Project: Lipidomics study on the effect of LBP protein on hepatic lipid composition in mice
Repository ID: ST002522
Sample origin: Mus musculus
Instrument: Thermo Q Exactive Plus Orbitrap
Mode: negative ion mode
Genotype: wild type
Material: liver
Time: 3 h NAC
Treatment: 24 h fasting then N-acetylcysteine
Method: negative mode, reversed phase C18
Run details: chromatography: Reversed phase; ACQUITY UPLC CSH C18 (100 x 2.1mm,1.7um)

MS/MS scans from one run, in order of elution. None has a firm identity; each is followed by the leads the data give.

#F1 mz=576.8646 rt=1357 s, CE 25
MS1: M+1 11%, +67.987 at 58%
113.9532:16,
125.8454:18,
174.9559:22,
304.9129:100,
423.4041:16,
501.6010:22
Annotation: Likely inorganic or metal-containing ion. (p = 0.65)

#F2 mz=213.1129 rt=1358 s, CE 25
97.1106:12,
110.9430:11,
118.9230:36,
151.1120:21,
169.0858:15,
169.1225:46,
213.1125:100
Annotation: Ion formula probably C11H17O4-. The spectrum may be mixed.

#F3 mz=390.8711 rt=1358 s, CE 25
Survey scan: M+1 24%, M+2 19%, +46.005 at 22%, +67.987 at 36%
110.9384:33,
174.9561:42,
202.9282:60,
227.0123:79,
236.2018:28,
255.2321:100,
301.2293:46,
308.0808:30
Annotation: Likely inorganic or metal-containing ion. A better scan would help confirm this. (p = 0.78)

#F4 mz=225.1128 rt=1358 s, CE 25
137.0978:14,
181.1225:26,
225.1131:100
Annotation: C12H17O4-; most likely C12H18O4 as [M-H]-. No structure assigned. (p = 0.79) The spectrum may be mixed.
Peak formulas, by exact mass: 225.1131: precursor; 181.1225: C11H17O2- loss of CO2; 137.0978: C9H13O- loss of C3H4O3

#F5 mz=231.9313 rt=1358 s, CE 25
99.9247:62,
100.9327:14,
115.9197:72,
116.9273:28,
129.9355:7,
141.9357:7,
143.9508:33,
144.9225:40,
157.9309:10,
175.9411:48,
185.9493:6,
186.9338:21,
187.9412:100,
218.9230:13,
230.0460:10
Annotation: Likely inorganic or metal-containing ion. (p = 0.80)

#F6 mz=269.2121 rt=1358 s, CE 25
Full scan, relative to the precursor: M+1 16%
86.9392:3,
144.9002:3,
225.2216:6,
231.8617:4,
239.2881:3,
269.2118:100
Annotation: Ion formula probably C16H29O3-.

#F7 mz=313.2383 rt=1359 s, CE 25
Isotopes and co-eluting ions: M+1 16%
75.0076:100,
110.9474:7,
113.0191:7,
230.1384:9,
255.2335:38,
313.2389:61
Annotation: C18H33O4-; most likely C18H34O4 as [M-H]-. No structure assigned.

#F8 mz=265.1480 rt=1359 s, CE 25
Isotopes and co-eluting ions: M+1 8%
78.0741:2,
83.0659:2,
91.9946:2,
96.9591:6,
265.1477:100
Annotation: Ion formula probably C12H25O4S-. Class: Organic sulfuric acids and derivatives. A better scan would help confirm this. (p = 0.90).
Chance of each structure for C12H26O4S [M-H]-: 28% Dodecyl sulfate, CCCCCCCCCCCCOS(=O)(=O)O; 3% dodecan-5-yl hydrogen sulfate, CCCCCCCC(CCCC)OS(=O)(=O)O; 69% not listed
Peak formulas, by exact mass: 265.1477: precursor; 96.9591: HO4S-

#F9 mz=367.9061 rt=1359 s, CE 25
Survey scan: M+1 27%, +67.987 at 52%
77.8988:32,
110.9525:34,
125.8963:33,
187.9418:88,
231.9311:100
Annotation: Likely inorganic or metal-containing ion. (p = 0.65)

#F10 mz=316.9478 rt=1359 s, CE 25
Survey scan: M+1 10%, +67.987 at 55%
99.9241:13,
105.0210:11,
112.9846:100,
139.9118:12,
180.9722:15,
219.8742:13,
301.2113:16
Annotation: Likely inorganic or metal-containing ion. (p = 0.65)

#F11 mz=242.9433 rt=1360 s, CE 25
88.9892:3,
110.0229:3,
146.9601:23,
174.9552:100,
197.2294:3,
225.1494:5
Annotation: Likely inorganic or metal-containing ion. A better scan would help confirm this. (p = 0.78) The spectrum may be mixed.

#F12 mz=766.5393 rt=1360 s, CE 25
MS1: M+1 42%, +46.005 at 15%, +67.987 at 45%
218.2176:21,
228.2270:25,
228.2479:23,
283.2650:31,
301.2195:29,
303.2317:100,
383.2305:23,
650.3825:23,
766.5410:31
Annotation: Ion formula probably C43H77NO8P-.

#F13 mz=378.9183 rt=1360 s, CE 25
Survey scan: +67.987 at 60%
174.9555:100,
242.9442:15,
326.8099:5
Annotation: Likely inorganic or metal-containing ion. A better scan would help confirm this. (p = 0.78)

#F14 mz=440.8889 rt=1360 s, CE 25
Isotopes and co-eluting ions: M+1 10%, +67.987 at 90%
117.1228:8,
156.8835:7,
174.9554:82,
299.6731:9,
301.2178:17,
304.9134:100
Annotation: Likely inorganic or metal-containing ion. A better scan would help confirm this. (p = 0.78)

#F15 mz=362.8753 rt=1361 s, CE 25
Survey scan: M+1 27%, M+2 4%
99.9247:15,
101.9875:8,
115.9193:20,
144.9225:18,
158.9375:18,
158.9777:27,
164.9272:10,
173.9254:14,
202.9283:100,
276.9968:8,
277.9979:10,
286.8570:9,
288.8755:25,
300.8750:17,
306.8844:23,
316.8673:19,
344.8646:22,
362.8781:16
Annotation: Likely inorganic or metal-containing ion. (p = 0.80)
